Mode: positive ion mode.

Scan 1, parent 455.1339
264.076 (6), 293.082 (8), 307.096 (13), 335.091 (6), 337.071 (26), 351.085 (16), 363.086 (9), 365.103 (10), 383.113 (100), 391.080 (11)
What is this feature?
Ion C24H23O9+, likely [M+H]+ of C24H22O9; structure open. A better scan would help confirm this. (p = 0.76). Eluted at 7.9 min.
Peak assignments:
307.096 C19H15O4+
335.091 C20H15O5+
337.071 C19H13O6+
351.085 C20H15O6+
363.086 C21H15O6+ (C3H8O3 lost)
365.103 C21H17O6+ (C3H6O3 lost)
383.113 C21H19O7+ (C3H4O2 lost)
391.080 C22H15O7+ (C2H8O2 lost)

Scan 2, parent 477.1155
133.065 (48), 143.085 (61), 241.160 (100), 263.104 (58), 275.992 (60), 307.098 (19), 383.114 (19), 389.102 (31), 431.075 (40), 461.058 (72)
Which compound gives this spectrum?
Precursor loses C2H6O to 431.075. Low-mass fragments fit 143.085 C11H11+. Formula: undetermined. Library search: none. Eluted at 7.9 min.

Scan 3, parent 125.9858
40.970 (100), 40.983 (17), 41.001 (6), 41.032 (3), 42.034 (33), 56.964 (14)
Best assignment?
Likely inorganic or metal-containing ion. (p = 0.80). Eluted at 7.9 min.

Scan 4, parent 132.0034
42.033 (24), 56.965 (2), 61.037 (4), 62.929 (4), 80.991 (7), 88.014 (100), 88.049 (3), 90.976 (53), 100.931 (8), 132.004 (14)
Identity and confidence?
Likely inorganic or metal-containing ion. A better scan would help confirm this. (p = 0.78). Eluted at 7.9 min.

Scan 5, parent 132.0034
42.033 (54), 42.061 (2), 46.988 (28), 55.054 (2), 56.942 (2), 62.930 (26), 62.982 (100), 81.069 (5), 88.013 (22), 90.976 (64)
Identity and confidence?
Likely inorganic or metal-containing ion. (p = 0.80). Eluted at 7.9 min.

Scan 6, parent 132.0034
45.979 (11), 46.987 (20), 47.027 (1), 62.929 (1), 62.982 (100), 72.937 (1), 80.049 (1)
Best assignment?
Likely inorganic or metal-containing ion. (p = 0.80). Eluted at 7.9 min.

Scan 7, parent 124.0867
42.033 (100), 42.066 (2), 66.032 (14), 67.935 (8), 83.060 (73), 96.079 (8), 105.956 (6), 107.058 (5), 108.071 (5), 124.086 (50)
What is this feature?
The ion is C6H10N3+. A better scan would help confirm this. (p = 0.96). Eluted at 7.9 min.
Peak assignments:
42.033 C2H4N+ (C4H6N2 lost)
83.060 C4H7N2+ (C2H3N lost)
124.086 C6H10N3+ (precursor)

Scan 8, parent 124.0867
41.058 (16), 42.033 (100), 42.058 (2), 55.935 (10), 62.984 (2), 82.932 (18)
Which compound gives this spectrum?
Ion C6H10N3+, likely [M+H]+ of C6H9N3; structure open. (p = 0.79). Eluted at 7.9 min.
Ranked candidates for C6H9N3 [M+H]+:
benzene-1,3,5-triamine, Nc1cc(N)cc(N)c1 (44%)
benzene-1,2,4-triamine, Nc1ccc(N)c(N)c1 (6%)
3,3'-Iminobispropanenitrile, N#CCCNCCC#N (4%)
2-amino-4,6-dimethylpyrimidine, Cc1cc(C)nc(N)n1 (4%)
none of these (42%)
Peak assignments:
42.033 C2H4N+ (C4H6N2 lost)

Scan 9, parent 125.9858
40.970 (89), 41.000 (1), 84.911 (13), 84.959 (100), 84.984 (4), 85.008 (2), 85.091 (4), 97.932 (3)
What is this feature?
Likely inorganic or metal-containing ion. A better scan would help confirm this. (p = 0.78). Eluted at 7.9 min.

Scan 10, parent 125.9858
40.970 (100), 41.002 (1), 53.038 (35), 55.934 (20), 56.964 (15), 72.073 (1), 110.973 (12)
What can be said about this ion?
Likely inorganic or metal-containing ion. (p = 0.80). Eluted at 7.9 min.

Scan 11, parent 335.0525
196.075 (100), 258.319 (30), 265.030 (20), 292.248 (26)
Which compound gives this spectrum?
Tentative composition C17H12NaO6+. A better scan would help confirm this. Much of the strong signal is not assigned to this ion. Eluted at 7.9 min.

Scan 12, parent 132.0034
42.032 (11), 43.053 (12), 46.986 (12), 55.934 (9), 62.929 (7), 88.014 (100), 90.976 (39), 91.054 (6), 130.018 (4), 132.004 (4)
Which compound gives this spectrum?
Likely inorganic or metal-containing ion. A better scan would help confirm this. (p = 0.78). Eluted at 7.9 min.

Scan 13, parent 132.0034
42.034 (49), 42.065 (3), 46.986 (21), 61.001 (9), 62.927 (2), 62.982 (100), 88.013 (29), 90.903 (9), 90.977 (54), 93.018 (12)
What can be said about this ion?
Likely inorganic or metal-containing ion. (p = 0.80). Eluted at 7.9 min.

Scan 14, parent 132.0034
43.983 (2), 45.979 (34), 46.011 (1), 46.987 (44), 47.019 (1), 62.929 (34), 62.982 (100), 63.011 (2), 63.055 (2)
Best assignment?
Likely inorganic or metal-containing ion. (p = 0.80). Eluted at 7.9 min.

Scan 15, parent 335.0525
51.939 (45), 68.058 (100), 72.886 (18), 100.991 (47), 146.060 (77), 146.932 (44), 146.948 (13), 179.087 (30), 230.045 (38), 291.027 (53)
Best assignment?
Tentative composition C17H12NaO6+. A better scan would help confirm this. Much of the strong signal is not assigned to this ion. Eluted at 8.0 min.

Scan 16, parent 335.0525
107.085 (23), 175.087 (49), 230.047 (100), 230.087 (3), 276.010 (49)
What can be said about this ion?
Tentative composition C17H12NaO6+. A better scan would help confirm this. Much of the strong signal is not assigned to this ion. Eluted at 8.0 min.

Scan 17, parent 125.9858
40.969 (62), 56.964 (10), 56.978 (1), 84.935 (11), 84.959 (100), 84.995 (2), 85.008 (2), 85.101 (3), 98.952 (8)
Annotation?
Likely inorganic or metal-containing ion. (p = 0.80). Eluted at 8.0 min.

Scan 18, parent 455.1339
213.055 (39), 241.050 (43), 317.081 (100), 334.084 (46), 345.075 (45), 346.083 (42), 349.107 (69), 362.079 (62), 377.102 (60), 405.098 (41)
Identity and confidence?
Ion C24H23O9+, likely [M+H]+ of C24H22O9; structure open. (p = 0.85). Eluted at 8.0 min.
Peak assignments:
213.055 C13H9O3+
241.050 C14H9O4+
317.081 C20H13O4+
334.084 C20H14O5+•
345.075 C21H13O5+
346.083 C21H14O5+•
349.107 C21H17O5+
362.079 C21H14O6+•
377.102 C22H17O6+ (C2H6O3 lost)

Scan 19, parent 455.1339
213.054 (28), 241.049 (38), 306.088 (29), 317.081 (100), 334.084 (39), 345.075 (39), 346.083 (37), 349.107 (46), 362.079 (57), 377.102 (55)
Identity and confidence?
Ion C24H23O9+, likely [M+H]+ of C24H22O9; structure open. (p = 0.85). Eluted at 8.0 min.
Peak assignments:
213.054 C13H9O3+
241.049 C14H9O4+
306.088 C19H14O4+•
317.081 C20H13O4+
334.084 C20H14O5+•
345.075 C21H13O5+
346.083 C21H14O5+•
349.107 C21H17O5+
362.079 C21H14O6+•
377.102 C22H17O6+ (C2H6O3 lost)

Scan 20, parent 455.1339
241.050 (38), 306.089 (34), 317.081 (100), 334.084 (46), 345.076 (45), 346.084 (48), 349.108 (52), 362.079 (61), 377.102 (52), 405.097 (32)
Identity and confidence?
Ion C24H23O9+, likely [M+H]+ of C24H22O9; structure open. (p = 0.85). Eluted at 8.1 min.
Peak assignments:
241.050 C14H9O4+
306.089 C19H14O4+•
317.081 C20H13O4+
334.084 C20H14O5+•
345.076 C21H13O5+
346.084 C21H14O5+•
349.108 C21H17O5+
362.079 C21H14O6+•
377.102 C22H17O6+ (C2H6O3 lost)
405.097 C23H17O7+ (CH6O2 lost)

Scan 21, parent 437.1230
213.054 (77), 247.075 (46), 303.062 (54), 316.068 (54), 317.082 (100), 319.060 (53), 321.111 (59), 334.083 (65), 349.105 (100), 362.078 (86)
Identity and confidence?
Tentative composition C24H21O8+. (p = 0.79). Eluted at 8.1 min.
Peak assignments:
213.054 C13H9O3+
247.075 C17H11O2+
319.060 C19H11O5+
321.111 C20H17O4+
334.083 C20H14O5+•
349.105 C21H17O5+ (C3H4O3 lost)
362.078 C21H14O6+•

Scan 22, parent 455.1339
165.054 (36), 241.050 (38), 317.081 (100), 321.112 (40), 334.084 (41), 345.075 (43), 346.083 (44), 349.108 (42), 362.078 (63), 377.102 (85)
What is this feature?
Ion C24H23O9+, likely [M+H]+ of C24H22O9; structure open. (p = 0.85). Eluted at 8.1 min.
Peak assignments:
165.054 C9H9O3+
241.050 C14H9O4+
317.081 C20H13O4+
321.112 C20H17O4+
334.084 C20H14O5+•
345.075 C21H13O5+
346.083 C21H14O5+•
349.108 C21H17O5+
362.078 C21H14O6+•
377.102 C22H17O6+ (C2H6O3 lost)

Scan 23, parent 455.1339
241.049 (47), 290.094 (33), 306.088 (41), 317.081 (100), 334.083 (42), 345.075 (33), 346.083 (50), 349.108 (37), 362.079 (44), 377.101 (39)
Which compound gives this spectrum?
Ion C24H23O9+, likely [M+H]+ of C24H22O9; structure open. (p = 0.84). Eluted at 8.1 min.
Peak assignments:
241.049 C14H9O4+
290.094 C19H14O3+•
306.088 C19H14O4+•
317.081 C20H13O4+
334.083 C20H14O5+•
345.075 C21H13O5+
346.083 C21H14O5+•
362.079 C21H14O6+•
377.101 C22H17O6+ (C2H6O3 lost)

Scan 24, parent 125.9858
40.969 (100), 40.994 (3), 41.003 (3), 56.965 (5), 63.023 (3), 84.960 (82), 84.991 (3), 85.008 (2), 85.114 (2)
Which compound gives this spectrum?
Likely inorganic or metal-containing ion. (p = 0.80). Eluted at 8.1 min.

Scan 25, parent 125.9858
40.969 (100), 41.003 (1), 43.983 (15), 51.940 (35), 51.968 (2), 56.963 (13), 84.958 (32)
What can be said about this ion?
Likely inorganic or metal-containing ion. A better scan would help confirm this. (p = 0.78). Eluted at 8.1 min.

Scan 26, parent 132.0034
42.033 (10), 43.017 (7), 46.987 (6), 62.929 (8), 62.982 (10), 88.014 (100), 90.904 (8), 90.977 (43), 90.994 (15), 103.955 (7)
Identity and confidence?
Likely inorganic or metal-containing ion. A better scan would help confirm this. (p = 0.78). Eluted at 8.1 min.

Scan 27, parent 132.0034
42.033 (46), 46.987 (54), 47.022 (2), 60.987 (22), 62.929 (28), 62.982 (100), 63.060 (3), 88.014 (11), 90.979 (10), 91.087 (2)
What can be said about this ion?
Likely inorganic or metal-containing ion. (p = 0.80). Eluted at 8.1 min.

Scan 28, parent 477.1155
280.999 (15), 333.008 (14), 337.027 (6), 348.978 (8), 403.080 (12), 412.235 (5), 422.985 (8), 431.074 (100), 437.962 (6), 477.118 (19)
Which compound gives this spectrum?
Ion C24H22NaO9+, likely [M+Na]+ of C24H22O9; structure open. This ion alone may not settle the call. (p = 0.79). Eluted at 8.2 min.
Peak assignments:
403.080 C23H15O7+ (CH7NaO2 lost)
431.074 C22H16NaO8+ (C2H6O lost)
477.118 C24H22NaO9+ (precursor)

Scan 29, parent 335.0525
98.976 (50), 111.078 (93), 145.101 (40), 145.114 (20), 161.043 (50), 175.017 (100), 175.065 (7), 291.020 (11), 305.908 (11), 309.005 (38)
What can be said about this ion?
Tentative composition C17H12NaO6+. A better scan would help confirm this. Eluted at 8.2 min.

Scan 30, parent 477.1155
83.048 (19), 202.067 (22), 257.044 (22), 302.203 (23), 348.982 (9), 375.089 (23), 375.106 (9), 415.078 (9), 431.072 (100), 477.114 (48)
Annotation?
Ion C24H22NaO9+, likely [M+Na]+ of C24H22O9; structure open. This ion alone may not settle the call. (p = 0.79). Eluted at 8.2 min.
Peak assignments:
83.048 C5H7O+
257.044 C14H9O5+
375.106 C19H19O8+
415.078 C22H16NaO7+ (C2H6O2 lost)
431.072 C22H16NaO8+ (C2H6O lost)
477.114 C24H22NaO9+ (precursor)

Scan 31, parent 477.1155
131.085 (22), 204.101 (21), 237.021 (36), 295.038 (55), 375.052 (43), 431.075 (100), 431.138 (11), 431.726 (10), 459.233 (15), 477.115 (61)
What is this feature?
The ion is C24H22NaO9+. This ion alone may not settle the call. Eluted at 8.2 min.

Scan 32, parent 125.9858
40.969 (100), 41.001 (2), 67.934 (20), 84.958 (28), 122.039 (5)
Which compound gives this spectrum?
Likely inorganic or metal-containing ion. (p = 0.80). Eluted at 8.2 min.

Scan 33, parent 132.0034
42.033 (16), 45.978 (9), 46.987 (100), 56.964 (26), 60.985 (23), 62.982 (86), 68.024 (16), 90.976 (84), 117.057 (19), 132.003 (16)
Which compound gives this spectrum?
Likely inorganic or metal-containing ion. (p = 0.80). Eluted at 8.2 min.

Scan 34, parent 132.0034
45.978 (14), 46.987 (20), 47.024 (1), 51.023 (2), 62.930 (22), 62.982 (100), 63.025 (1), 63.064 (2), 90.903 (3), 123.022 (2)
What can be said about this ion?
Likely inorganic or metal-containing ion. (p = 0.80). Eluted at 8.2 min.

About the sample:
Species: Aspergillus section Flavi
MS platform: Agilent Quadrupole Time-of-Flight LC/MS
Preparation in this study: Three-point inoculation on CYA, 7 days at 25 C in the dark; plugs extracted with isopropanol:ethyl acetate (1:3) with 1% formic acid, sonicated, dried, redissolved in methanol; Agilent QTOF LC-MS/MS, positive ESI.
Extract: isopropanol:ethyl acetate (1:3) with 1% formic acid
Material: agar culture plugs
Time: 7 days
Medium: Czapek yeast agar (CYA)
Study: Chemodiversity in Aspergillus section Flavi
